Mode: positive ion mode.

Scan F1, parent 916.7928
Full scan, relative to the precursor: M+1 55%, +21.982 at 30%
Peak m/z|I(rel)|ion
575.5029|100|C37H67O4+
599.5016|96|C39H67O4+
853.7262|90|C55H97O6+ (loss of C2H9NO)
881.7482|82|
261.2209|80|C18H29O+
571.4713|77|C37H63O4+
597.4881|41|
573.4874|37|C37H65O4+
243.2105|27|C18H27+
95.0853|26|C7H11+
107.0853|21|C8H11+
835.7167|19|C55H95O5+ (loss of C2H11NO2)
601.5111|19|
135.1165|17|C10H15+
-> Likely formula C57H102O7 ([M+NH4]+, ion C57H106NO7+). Likely class: Glycerolipids. tR 10.0 min. CE 35.

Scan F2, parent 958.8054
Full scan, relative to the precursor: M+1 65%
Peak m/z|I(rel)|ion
601.5182|100|C39H69O4+
613.4818|67|C39H65O5+
615.4972|61|C39H67O5+
277.2155|30|C18H29O2+
597.4861|12|C39H65O4+
840.7056|12|C53H94NO6+
109.1008|11|C8H13+
879.7418|11|C57H99O6+ (loss of C2H9NO2)
339.2895|9|C21H39O3+
895.7377|9|C57H99O7+ (loss of C2H9NO)
940.7980|9|
599.5014|8|C39H67O4+
121.1008|8|C9H13+
877.7299|8|
-> Likely formula C59H104O8 ([M+NH4]+, ion C59H108NO8+). tR 10.1 min. CE 35.

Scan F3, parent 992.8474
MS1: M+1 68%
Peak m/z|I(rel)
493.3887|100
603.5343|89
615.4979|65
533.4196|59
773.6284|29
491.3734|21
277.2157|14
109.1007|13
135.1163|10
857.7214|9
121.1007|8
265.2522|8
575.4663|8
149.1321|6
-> Low-mass fragments fit 149.1321 C11H17+, 135.1163 C10H15+, 121.1007 C9H13+, 109.1007 C8H13+. No formula scored well. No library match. tR 10.1 min. CE 35.

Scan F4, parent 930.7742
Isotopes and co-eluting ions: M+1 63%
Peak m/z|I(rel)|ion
601.5185|100|C39H69O4+
613.4822|47|C39H65O5+
615.4979|40|C39H67O5+
879.7424|39|
597.4871|34|C39H65O4+
95.0851|31|C7H11+
277.2158|26|C18H29O2+
599.5026|24|C39H67O4+
261.2207|22|C18H29O+
121.1008|20|C9H13+
109.1008|17|C8H13+
631.4926|16|C39H67O6+
135.1164|16|C10H15+
107.0851|14|C8H11+
-> Tentative composition C57H104NO8+. tR 10.1 min. CE 35.

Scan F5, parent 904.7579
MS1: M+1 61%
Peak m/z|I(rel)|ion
575.5027|100|C37H67O4+
277.2157|30|C18H29O2+
95.0852|28|C7H11+
853.7253|26|
613.4819|26|
261.2207|21|C18H29O+
597.4877|21|
293.2106|18|C18H29O3+
589.4820|18|C37H65O5+
587.4664|18|C37H63O5+
615.4979|18|C39H67O5+
109.1008|17|C8H13+
121.1008|15|C9H13+
93.0695|15|C7H9+
-> Tentative composition C55H102NO8+. tR 10.1 min. CE 35.

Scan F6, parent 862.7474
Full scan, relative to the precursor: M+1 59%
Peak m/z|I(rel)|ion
549.4872|100|C35H65O4+
261.2210|70|C18H29O+
827.7110|53|C53H95O6+ (loss of H2O + NH3)
545.4561|50|C35H61O4+
599.5026|48|
571.4714|46|
573.4870|42|C37H65O4+
243.2105|27|C18H27+
95.0853|20|C7H11+
121.1009|18|C9H13+
809.7004|18|C53H93O5+ (loss of 2 H2O + NH3)
317.2471|16|C21H33O2+
135.1166|14|C10H15+
149.1322|13|C11H17+
-> Likely formula C53H96O7 ([M+NH4]+, ion C53H100NO7+). Likely class: Glycerolipids. tR 10.1 min. CE 35.

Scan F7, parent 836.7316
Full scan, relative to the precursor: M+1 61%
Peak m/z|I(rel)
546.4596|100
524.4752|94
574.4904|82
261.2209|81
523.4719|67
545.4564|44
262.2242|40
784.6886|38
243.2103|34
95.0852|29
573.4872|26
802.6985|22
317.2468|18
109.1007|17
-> The ion is C51H98NO7+. tR 10.1 min. CE 35.

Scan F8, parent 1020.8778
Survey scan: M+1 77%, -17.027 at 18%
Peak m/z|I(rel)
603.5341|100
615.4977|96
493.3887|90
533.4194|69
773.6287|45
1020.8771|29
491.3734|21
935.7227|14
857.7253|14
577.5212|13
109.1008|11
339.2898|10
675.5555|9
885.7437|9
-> Low-mass fragments fit 109.1008 C8H13+. No formula scored well. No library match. tR 10.1 min. CE 35.

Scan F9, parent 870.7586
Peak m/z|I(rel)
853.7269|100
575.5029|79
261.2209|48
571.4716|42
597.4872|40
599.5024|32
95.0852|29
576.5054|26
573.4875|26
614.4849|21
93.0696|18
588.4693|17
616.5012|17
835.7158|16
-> Low-mass fragments fit 95.0852 C7H11+, 93.0696 C7H9+. No formula scored well. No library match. The spectrum may be mixed. tR 10.1 min. CE 35.

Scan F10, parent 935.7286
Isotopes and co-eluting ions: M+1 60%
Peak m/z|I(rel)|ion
935.7275|100|C57H100NaO8+ precursor
847.6398|62|C52H88NaO7+ (loss of C5H12O)
917.7176|56|C57H98NaO7+ (loss of H2O)
795.6095|17|
682.5121|16|C41H71NaO6+•
618.5129|16|
766.6070|15|
617.5096|13|C37H70NaO5+
616.4999|13|
776.6478|10|
765.6006|10|
606.5484|9|
653.4739|9|
335.2184|8|C18H32NaO4+
-> Tentative composition C57H100NaO8+. tR 10.1 min. CE 35.

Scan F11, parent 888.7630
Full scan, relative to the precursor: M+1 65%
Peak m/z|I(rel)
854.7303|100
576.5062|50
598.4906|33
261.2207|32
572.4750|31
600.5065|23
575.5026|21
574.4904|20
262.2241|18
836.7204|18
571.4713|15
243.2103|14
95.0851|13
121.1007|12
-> The ion is C55H102NO7+. tR 10.1 min. CE 35.

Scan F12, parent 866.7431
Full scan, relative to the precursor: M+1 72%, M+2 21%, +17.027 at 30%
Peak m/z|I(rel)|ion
537.4874|100|C34H65O4+
575.4667|41|
589.4825|40|
277.2159|28|C18H29O2+
573.4858|26|
95.0852|24|C7H11+
559.4716|24|
261.2209|23|C18H29O+
109.1009|15|C8H13+
535.4722|15|C34H63O4+
93.0696|15|C7H9+
121.1009|13|C9H13+
259.2054|11|C18H27O+
135.1165|11|C10H15+
-> Tentative composition C52H100NO8+. tR 10.1 min. CE 35.

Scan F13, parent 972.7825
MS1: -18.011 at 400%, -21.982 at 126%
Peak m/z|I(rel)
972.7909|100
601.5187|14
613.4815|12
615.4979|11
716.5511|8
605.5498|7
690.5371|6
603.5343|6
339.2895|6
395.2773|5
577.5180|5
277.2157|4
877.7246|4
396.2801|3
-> No formula scored well. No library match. tR 10.1 min. CE 35.

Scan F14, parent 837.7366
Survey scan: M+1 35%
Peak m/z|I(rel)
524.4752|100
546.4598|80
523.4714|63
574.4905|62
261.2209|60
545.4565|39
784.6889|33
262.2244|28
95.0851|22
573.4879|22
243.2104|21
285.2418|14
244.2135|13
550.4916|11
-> The ion is C51H98NO7+. The selected precursor is its M+1 isotope peak. tR 10.2 min. CE 35.

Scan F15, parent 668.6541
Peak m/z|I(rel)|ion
650.6436|100|C42H84NO3+ (loss of H2O)
668.6541|42|C42H86NO4+ precursor
89.0595|38|
264.2681|32|C18H34N+
282.2789|29|C18H36NO+
133.0857|23|
632.6314|18|C42H82NO2+ (loss of 2 H2O)
300.2895|14|C18H38NO2+
368.3886|11|C24H50NO+
265.2720|9|
87.0438|9|C4H7O2+
177.1119|8|
318.2995|8|C18H40NO3+
265.2543|6|
-> A weak lead: Cer 42:0;O3, C42H85NO4, [M+H]+. The spectrum may be mixed. tR 10.2 min. CE 35.

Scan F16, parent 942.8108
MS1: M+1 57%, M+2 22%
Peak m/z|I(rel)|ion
879.7414|100|C57H99O6+ (loss of C2H9NO)
597.4868|85|C39H65O4+
601.5181|81|C39H69O4+
599.5023|69|C39H67O4+
261.2208|36|C18H29O+
861.7312|17|C57H97O5+ (loss of C2H11NO2)
243.2104|13|C18H27+
339.2893|10|C21H39O3+
317.2469|7|C21H33O2+
337.2730|7|C21H37O3+
95.0851|7|C7H11+
149.1320|6|C11H17+
163.1477|6|C12H19+
121.1008|5|C9H13+
-> Likely formula C59H104O7 ([M+NH4]+, ion C59H108NO7+). tR 10.2 min. CE 35.

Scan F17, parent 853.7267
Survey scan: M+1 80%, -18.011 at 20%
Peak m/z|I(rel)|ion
523.4722|100|C33H63O4+
547.4722|70|C35H63O4+
563.4670|46|C35H63O5+
575.5037|35|C37H67O4+
591.4979|22|C37H67O5+
95.0852|19|C7H11+
551.5036|18|C35H67O4+
598.4908|17|
109.1009|13|C8H13+
313.2735|11|C19H37O3+
263.2368|10|C18H31O+
121.1009|8|C9H13+
123.1164|8|C9H15+
572.4746|7|
-> Tentative composition C55H97O6+. tR 10.2 min. CE 35.

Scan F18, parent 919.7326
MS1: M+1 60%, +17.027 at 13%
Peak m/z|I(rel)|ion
919.7344|100|C57H100NaO7+ precursor
590.5217|8|
637.4794|6|
639.4954|5|
95.0851|4|C7H11+
589.5184|4|C38H69O4+
868.7454|3|
616.5001|3|
277.2155|3|C18H29O2+
121.1007|2|C9H13+
602.4850|2|
135.1165|2|C10H15+
319.2240|2|C18H32NaO3+
261.2206|2|C18H29O+
-> Tentative composition C57H100NaO7+. tR 10.2 min. CE 35.

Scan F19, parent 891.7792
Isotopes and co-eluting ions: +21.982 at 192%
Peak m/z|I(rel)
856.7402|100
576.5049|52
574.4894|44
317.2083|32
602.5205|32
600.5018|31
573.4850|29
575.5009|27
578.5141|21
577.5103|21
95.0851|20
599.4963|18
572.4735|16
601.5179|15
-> Tentative composition C55H104NO7+. The selected precursor is its M+1 isotope peak. tR 10.3 min. CE 35.

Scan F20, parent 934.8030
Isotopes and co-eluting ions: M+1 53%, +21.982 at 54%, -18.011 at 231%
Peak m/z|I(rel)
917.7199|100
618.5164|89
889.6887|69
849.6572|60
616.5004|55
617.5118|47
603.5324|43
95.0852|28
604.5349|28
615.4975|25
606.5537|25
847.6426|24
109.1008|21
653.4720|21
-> Tentative composition C57H108NO8+. This scan alone may not settle the call. tR 10.3 min. CE 35.

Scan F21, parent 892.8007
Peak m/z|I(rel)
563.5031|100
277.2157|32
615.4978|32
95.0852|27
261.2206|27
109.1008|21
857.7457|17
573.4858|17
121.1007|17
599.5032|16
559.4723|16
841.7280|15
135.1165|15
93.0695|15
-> Low-mass fragments fit 135.1165 C10H15+, 121.1007 C9H13+, 109.1008 C8H13+, 95.0852 C7H11+, 93.0695 C7H9+. No formula scored well. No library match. tR 10.3 min. CE 35.

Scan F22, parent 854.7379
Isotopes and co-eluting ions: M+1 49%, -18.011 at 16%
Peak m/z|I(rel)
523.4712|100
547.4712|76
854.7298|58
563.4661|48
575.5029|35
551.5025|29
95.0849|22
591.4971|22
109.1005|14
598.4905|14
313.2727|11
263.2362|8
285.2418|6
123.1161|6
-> Low-mass fragments fit 123.1161 C9H15+, 109.1005 C8H13+, 95.0849 C7H11+. No formula scored well. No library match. tR 10.3 min. CE 35.

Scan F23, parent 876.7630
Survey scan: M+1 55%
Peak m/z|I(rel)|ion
551.5032|100|C35H67O4+
605.4769|71|C37H65O6+
587.4670|64|
577.5187|55|C37H69O4+
95.0852|55|C7H11+
601.5155|49|C39H69O4+
575.5018|46|C37H67O4+
843.7287|41|C53H97NO6+•
109.1008|37|C8H13+
477.3568|37|C29H49O5+
313.2734|36|C19H37O3+
275.2003|34|C18H27O2+
261.2207|33|C18H29O+
565.5084|28|
-> Tentative composition C54H102NO7+. tR 10.3 min. CE 35.

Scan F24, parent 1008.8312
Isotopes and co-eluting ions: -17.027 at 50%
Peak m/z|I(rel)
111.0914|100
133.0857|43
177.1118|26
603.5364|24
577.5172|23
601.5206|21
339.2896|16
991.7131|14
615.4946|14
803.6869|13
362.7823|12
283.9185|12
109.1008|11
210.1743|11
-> Low-mass fragments fit 133.0857 C6H13O3+, 111.0914 C6H11N2+, 109.1008 C8H13+. Commonly read as 133.0857 (polyethylene glycol unit), though other structures fit. No formula scored well. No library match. tR 10.3 min. CE 35.

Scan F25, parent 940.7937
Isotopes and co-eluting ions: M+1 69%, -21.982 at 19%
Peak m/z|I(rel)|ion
601.5182|100|C39H69O4+
613.4818|73|C39H65O5+
615.4973|60|C39H67O5+
277.2156|36|C18H29O2+
179.1425|30|C12H19O+
905.7563|21|C59H101O6+ (loss of H2O + NH3)
623.5022|11|C41H67O4+
135.1164|10|C10H15+
95.0852|8|C7H11+
121.1007|7|C9H13+
339.2889|6|C21H39O3+
107.0851|5|C8H11+
575.5019|5|C37H67O4+
287.2364|5|C20H31O+
-> Tentative composition C59H106NO7+. tR 10.3 min. CE 35.

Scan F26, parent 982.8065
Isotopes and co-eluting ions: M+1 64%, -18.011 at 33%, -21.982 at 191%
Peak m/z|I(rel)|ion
601.5184|100|C39H69O4+
931.7717|40|
131.0852|28|C10H11+
339.2892|27|C21H39O3+
665.5131|27|
653.5493|24|C43H73O4+
111.0914|24|
105.0696|22|C8H9+
121.1009|22|C9H13+
145.1009|21|C11H13+
107.0852|20|C8H11+
109.1009|20|C8H13+
119.0852|19|C9H11+
615.4968|19|C39H67O5+
-> Tentative composition C59H109NNaO8+. Another ion of the same compound would help confirm this. tR 10.3 min. CE 35.

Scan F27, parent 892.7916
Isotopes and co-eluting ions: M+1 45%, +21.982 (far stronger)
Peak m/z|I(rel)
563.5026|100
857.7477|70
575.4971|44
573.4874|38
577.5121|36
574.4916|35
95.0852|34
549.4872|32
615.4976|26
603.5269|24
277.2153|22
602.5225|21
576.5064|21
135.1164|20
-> Likely formula C55H102O7 ([M+NH4]+, ion C55H106NO7+). tR 10.3 min. CE 35.

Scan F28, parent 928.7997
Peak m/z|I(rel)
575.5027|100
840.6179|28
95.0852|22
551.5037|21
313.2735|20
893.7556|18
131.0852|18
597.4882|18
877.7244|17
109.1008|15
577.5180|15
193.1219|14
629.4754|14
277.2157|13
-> Low-mass fragments fit 131.0852 C10H11+, 109.1008 C8H13+, 95.0852 C7H11+. No formula scored well. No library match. tR 10.3 min. CE 35.

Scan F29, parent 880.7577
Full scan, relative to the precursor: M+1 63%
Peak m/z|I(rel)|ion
589.4816|100|
551.5026|93|C35H67O4+
573.4866|73|
549.4869|45|C35H65O4+
277.2153|37|C18H29O2+
261.2204|29|C18H29O+
95.0849|26|C7H11+
577.5181|23|C37H69O4+
313.2726|17|C19H37O3+
547.4705|15|C35H63O4+
109.1005|12|C8H13+
121.1005|11|C9H13+
575.5022|11|C37H67O4+
93.0693|11|C7H9+
-> Tentative composition C53H102NO8+. Likely class: Glycerolipids. tR 10.4 min. CE 35.

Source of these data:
Organism: Homo sapiens
MS platform: Obitrap ID-X Tribrid
Material: tibial bone
Clinical group: deceased body donor
Decomposition stage: Fresh
Method: reversed-phase C18, positive ESI, lipidomics
Time: 2-10 days (fresh, pre-placement)
Data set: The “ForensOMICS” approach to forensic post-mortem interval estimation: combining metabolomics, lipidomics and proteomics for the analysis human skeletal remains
